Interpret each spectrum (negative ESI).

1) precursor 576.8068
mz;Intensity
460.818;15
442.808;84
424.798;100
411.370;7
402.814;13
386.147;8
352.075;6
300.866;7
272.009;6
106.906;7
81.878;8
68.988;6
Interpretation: Likely inorganic or metal-containing ion.

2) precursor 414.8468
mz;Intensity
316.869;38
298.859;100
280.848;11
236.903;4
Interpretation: Likely inorganic or metal-containing ion.

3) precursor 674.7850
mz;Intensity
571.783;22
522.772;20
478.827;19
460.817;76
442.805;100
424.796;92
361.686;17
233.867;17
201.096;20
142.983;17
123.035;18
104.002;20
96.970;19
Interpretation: Likely inorganic or metal-containing ion.

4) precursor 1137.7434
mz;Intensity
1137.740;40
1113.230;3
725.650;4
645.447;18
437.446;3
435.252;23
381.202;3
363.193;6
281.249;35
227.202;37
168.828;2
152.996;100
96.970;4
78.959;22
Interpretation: Likely formula C59H112O16P2 ([M-H]-, ion C59H111O16P2-).
Assigned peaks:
- 78.959 O3P-
- 152.996 C3H6O5P-
- 227.202 C14H27O2-
- 281.249 C18H33O2-
- 435.252 C21H40O7P-
- 1137.740 C59H111O16P2- (precursor)

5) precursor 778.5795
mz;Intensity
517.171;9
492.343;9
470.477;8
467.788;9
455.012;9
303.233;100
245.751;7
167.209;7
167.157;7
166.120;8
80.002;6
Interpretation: Likely formula C45H82NO7P ([M-H]-, ion C45H81NO7P-).
Assigned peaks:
- 303.233 C20H31O2-

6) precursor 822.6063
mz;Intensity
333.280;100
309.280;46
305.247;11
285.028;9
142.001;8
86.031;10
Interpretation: Tentatively the lipid PE 42:4 (C47H86NO8P, [M-H]-).
Assigned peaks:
- 309.280 C20H37O2-
- 333.280 C22H37O2-

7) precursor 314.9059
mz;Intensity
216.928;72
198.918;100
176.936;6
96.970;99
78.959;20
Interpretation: Likely inorganic or metal-containing ion.

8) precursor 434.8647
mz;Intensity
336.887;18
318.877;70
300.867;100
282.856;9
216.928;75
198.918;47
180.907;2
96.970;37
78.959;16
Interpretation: Likely inorganic or metal-containing ion.

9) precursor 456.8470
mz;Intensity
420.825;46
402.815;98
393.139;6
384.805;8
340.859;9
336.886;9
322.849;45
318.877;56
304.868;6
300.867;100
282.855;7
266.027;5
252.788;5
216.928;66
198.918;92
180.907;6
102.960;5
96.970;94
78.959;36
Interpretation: Likely inorganic or metal-containing ion.

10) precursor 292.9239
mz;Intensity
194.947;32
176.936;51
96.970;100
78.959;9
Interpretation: Likely inorganic or metal-containing ion.

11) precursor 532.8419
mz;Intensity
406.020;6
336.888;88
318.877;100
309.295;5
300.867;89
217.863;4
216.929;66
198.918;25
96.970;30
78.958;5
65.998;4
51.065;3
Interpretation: Likely inorganic or metal-containing ion.

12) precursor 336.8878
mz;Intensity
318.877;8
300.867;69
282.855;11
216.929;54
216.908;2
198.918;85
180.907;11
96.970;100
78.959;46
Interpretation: Likely inorganic or metal-containing ion.

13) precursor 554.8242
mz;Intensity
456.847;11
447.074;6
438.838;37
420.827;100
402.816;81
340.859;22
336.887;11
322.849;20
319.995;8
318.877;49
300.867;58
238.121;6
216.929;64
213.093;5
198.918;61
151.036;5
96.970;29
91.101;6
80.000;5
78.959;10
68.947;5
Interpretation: Likely inorganic or metal-containing ion.

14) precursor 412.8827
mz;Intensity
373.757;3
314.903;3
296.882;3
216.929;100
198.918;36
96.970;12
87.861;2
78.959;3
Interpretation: Likely inorganic or metal-containing ion.

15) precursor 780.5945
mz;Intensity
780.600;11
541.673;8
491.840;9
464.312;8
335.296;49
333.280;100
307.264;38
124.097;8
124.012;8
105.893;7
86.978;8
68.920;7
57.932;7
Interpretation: Best ion formula, uncertain: C45H83NO7P-. Class: Glycerophospholipids.
Assigned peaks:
- 307.264 C20H35O2-
- 333.280 C22H37O2-
- 335.296 C22H39O2-
- 780.600 C45H83NO7P- (precursor)

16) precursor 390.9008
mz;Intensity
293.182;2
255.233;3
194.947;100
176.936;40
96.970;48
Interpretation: Likely inorganic or metal-containing ion.

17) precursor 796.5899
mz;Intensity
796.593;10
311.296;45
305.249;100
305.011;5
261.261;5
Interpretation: Likely formula C45H84NO8P ([M-H]-, ion C45H83NO8P-).
Assigned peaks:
- 305.249 C20H33O2-
- 311.296 C20H39O2-
- 796.593 C45H83NO8P- (precursor)

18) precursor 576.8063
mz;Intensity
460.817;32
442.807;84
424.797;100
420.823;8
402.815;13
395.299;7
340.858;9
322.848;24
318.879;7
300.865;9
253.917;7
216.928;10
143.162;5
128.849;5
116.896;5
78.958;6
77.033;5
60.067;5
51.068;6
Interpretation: Likely inorganic or metal-containing ion.

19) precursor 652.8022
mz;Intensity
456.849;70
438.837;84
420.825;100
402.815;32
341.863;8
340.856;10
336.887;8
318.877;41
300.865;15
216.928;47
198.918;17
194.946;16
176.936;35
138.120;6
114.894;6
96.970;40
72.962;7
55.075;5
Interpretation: Likely inorganic or metal-containing ion.

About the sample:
Species: Homo sapiens
Instrument: Thermo Q Exactive Orbitrap
Preparation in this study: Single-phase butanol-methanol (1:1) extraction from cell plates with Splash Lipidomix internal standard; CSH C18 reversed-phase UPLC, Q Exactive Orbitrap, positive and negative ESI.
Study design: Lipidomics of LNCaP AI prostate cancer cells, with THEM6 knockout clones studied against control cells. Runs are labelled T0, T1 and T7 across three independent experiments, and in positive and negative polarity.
This injection: material: LNCaP AI cells; extract: butanol-methanol (1:1); method: negative polarity, reversed-phase C18; strain: LNCaP AI
Data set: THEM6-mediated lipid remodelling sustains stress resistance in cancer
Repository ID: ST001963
